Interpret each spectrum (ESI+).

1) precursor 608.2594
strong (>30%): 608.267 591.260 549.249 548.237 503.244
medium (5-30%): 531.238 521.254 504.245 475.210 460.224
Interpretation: Mass differences fit C2H4O2 to 548.237. Candidate ion formulas, none certain: C32H38N3O9+, score 0.09. It comes off at 15.3 min.

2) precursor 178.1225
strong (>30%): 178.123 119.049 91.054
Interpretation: Mass differences fit C3H9N to 119.049. Composition C11H16NO+; not identified further. (p = 1.00). It comes off at 15.4 min.
Chance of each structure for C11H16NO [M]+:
- trimethyl(phenacyl)azanium, C[N+](C)(C)CC(=O)c1ccccc1, p=28%
- (2-formylphenyl)methyl-trimethylazanium, C[N+](C)(C)Cc1ccccc1C=O, p=18%
- [(E)-2-(4-hydroxyphenyl)ethenyl]-trimethylazanium, C[N+](C)(C)C=Cc1ccc(O)cc1, p=13%
- trimethyl-(4-methylbenzoyl)azanium, Cc1ccc(C(=O)[N+](C)(C)C)cc1, p=5%
- other, p=36%

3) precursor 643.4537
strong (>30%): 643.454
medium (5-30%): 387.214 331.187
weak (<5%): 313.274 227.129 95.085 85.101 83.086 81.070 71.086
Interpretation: Peaks explained: 387.214 C21H32NaO5+, 331.187 C18H28NaO4+, 313.274 C19H37O3+, 227.129 C12H19O4+, 81.070 C6H9+, 71.086 C5H11+. Best ion formula, uncertain: C37H64NaO7+. (p = 0.71). It comes off at 15.5 min.

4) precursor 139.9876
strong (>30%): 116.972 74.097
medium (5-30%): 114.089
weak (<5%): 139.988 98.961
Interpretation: Likely inorganic or metal-containing ion. (p = 0.80). It comes off at 15.5 min.

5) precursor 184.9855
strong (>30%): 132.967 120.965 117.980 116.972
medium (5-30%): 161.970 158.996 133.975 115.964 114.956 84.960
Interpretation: Likely inorganic or metal-containing ion. (p = 0.80). It comes off at 15.5 min.

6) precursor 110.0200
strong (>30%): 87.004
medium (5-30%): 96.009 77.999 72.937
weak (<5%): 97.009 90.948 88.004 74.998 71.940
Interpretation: Reads as magnesium adduct ion (MgC2H4N3O+). (p = 0.92). It comes off at 15.5 min.

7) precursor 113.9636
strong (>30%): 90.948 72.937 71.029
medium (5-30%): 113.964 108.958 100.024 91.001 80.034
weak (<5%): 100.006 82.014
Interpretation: Reads as iron adduct ion (FeC2H4NO+). (p = 0.97). It comes off at 15.5 min.

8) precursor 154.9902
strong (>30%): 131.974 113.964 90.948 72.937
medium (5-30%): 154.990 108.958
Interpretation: Likely inorganic or metal-containing ion. (p = 0.80). It comes off at 15.5 min.

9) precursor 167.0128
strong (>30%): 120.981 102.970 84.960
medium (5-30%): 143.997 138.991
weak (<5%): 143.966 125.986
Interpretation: Likely inorganic or metal-containing ion. (p = 0.80). It comes off at 15.5 min.

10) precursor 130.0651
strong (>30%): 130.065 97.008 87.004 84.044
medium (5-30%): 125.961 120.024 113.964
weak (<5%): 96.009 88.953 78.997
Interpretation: Best ion formula, uncertain: C9H8N+. May be an in-source fragment. Much of the strong signal is not assigned to this ion. It comes off at 15.6 min.

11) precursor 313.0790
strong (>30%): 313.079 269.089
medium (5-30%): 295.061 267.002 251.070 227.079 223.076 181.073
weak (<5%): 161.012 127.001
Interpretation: Mass differences fit CO2 to 269.089. [M+Na]+ of C14H14N2O5; probably Malonyltryptophan, O=C(O)CC(=O)NC(Cc1c[nH]c2ccccc12)C(=O)O or a near isomer. (p = 0.90). It comes off at 15.6 min.
Chance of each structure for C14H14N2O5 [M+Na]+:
- Malonyltryptophan, O=C(O)CC(=O)NC(Cc1c[nH]c2ccccc12)C(=O)O, p=48%
- other, p=52%

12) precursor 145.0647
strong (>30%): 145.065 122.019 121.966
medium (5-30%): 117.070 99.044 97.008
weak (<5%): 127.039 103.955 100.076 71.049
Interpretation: Mass differences fit CO to 117.070. Best ion formula, uncertain: C10H9O+. This ion alone may not settle the call. Much of the strong signal is not assigned to this ion. It comes off at 15.6 min.

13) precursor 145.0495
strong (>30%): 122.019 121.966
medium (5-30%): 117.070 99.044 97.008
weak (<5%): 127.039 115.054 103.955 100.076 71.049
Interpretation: Mass differences fit CH2O2 to 99.044. Composition C6H9O4+; not identified further. Much of the strong signal is not assigned to this ion. It comes off at 15.6 min.

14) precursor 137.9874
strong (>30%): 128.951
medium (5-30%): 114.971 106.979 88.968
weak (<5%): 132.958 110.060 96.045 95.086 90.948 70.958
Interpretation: Likely inorganic or metal-containing ion. (p = 0.80). It comes off at 15.6 min.

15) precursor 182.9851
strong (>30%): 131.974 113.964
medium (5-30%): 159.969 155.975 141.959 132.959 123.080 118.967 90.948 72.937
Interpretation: Likely inorganic or metal-containing ion. (p = 0.80). It comes off at 15.6 min.

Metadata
Organism: Solanum lycopersicum
MS platform: Q Exactive
Preparation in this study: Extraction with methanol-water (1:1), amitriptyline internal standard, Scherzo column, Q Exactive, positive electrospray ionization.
Sample metadata: material: Leaves; method: Scherzo column, positive ESI, Q Exactive; extract: methanol-water (1:1)
Data set: Tomato Endophyte Positive Mode
Repository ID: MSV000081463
